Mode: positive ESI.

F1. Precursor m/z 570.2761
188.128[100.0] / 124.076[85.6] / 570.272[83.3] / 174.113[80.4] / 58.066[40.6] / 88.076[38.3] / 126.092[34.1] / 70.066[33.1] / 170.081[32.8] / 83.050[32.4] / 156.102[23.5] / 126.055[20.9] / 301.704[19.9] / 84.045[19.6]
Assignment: Low-mass fragments fit 174.113 C8H16NO3+, 126.092 C7H12NO+, 126.055 C6H8NO2+, 124.076 C7H10NO+, 88.076 C4H10NO+, 84.045 C4H6NO+, 83.050 C5H7O+, 70.066 C4H8N+. Often a marker: 84.045 (glutamate or glutamine fragment), 70.066 (proline immonium); isomers are possible. Tentative formulas, best first: C24H44NO14+ (score 0.42, explains 87%). Elutes at 153 s.

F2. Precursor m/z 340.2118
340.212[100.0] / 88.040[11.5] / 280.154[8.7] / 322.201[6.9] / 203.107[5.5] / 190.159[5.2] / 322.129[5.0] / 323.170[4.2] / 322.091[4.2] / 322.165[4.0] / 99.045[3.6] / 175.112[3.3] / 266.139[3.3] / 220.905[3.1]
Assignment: Composition C18H30NO5+; not identified further. Elutes at 153 s.

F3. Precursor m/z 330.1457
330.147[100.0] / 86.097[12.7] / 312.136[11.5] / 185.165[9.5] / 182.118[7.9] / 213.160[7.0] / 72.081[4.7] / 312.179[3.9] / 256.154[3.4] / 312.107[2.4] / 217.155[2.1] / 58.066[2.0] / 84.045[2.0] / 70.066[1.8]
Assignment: Mass differences fit H2O to 312.136. Low-mass fragments fit 86.097 C5H12N+, 84.045 C4H6NO+, 72.081 C4H10N+. Often a marker: 86.097 (leucine or isoleucine immonium), 84.045 (glutamate or glutamine fragment); isomers are possible. Elutes at 155 s.

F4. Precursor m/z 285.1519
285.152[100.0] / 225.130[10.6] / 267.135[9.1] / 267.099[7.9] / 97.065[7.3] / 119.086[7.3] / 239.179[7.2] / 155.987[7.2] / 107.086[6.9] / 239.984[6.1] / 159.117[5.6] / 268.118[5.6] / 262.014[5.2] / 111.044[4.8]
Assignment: Best ion formula, uncertain: C15H25O3S+. A better scan would help confirm this. Elutes at 156 s.

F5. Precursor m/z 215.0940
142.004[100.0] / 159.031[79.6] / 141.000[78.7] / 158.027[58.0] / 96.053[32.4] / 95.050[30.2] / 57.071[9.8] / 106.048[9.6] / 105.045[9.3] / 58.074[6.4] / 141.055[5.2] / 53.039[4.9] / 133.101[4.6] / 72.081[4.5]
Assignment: Low-mass fragments fit 105.045 C6H5N2+, 95.050 C6H7O+. Elutes at 158 s.

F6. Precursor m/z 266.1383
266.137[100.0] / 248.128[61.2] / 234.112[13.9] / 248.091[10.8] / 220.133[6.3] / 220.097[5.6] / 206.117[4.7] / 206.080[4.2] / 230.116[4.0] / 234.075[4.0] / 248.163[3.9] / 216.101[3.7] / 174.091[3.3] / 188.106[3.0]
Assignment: Mass differences fit H2O to 248.128, CH4O to 234.112, CH2O2 to 220.133. Tentative formulas, best first: C14H20NO4+ (score 0.95, explains 42%). The first would be C14H19NO4 as [M+H]+. Elutes at 161 s.

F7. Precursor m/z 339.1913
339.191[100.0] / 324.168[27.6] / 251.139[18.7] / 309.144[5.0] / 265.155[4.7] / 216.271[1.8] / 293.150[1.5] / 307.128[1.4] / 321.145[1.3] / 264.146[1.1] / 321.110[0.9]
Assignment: Best ion formula, uncertain: C17H27N2O5+. (p = 0.79). Elutes at 162 s.

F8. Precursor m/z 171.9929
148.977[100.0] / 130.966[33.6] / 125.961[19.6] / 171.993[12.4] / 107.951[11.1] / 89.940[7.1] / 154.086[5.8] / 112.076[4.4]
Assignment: Likely inorganic or metal-containing ion. (p = 0.80). Elutes at 162 s.

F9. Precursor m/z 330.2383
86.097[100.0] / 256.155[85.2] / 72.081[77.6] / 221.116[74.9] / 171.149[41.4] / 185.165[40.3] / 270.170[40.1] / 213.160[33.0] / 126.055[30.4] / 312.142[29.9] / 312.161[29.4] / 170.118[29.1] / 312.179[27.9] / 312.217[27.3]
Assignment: Best ion formula, uncertain: C16H32N3O4+. (p = 0.81). Elutes at 166 s.
Possible structures for C16H31N3O4 [M+H]+ (probability): 12% Leu-Val-Val, CC(C)CC(N)C(=O)NC(C(=O)NC(C(=O)O)C(C)C)C(C)C; 8% Ile-Val-Val, CCC(C)C(N)C(=O)NC(C(=O)NC(C(=O)O)C(C)C)C(C)C; 5% Val-Val-Ile, CCC(C)C(NC(=O)C(NC(=O)C(N)C(C)C)C(C)C)C(=O)O; 75% not listed

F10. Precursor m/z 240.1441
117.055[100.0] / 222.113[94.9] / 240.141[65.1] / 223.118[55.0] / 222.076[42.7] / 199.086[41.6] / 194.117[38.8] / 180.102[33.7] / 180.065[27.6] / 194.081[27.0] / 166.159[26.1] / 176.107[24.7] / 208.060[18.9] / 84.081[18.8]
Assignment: Mass differences fit NH3 to 223.118. Best ion formula, uncertain: C9H22NO6+. Elutes at 167 s.

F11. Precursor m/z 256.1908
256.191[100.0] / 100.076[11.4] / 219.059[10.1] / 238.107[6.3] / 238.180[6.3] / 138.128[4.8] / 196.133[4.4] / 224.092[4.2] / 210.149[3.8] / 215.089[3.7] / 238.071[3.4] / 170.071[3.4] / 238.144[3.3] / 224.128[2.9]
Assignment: Mass differences fit C2H6O to 210.149. Likely formula C14H25NO3 ([M+H]+, ion C14H26NO3+). Elutes at 169 s.

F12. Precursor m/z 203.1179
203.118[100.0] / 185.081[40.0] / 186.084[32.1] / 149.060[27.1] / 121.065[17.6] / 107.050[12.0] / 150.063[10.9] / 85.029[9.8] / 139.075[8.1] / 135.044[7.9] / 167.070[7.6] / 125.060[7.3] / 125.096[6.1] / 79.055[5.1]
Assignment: Best ion formula, uncertain: C12H15N2O+. Another ion of the same compound would help confirm this. Elutes at 169 s.

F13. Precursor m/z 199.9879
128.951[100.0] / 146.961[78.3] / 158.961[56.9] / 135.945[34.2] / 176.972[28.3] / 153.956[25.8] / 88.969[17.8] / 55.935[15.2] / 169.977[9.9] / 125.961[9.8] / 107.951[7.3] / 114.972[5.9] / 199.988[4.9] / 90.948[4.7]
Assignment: Likely inorganic or metal-containing ion. (p = 0.80). Elutes at 170 s.

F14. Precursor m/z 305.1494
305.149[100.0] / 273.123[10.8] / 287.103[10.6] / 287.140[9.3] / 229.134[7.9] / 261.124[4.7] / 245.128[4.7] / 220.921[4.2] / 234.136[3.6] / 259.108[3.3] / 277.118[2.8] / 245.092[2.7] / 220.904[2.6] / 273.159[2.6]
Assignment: Mass differences fit H2O to 287.140, CH4O to 273.123, C2H6O to 259.108, C2H4O2 to 245.128. Likely formula C16H20N2O4 ([M+H]+, ion C16H21N2O4+). (p = 0.71). Elutes at 172 s.

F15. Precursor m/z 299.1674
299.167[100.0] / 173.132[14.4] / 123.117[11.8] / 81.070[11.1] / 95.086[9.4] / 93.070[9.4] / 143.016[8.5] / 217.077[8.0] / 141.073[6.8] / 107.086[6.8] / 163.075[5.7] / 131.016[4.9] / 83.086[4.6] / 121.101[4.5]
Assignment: Best ion formula, uncertain: C16H27O3S+. A better scan would help confirm this. (p = 0.74). Elutes at 174 s.

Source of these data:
Source given for the study: environmental samples
Preparation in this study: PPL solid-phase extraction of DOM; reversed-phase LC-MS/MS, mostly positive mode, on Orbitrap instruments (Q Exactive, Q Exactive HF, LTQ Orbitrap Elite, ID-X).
Material: algae extract 5% in marine DOM
Extract: PPL solid-phase extraction
Method: laboratory 8
Dataset: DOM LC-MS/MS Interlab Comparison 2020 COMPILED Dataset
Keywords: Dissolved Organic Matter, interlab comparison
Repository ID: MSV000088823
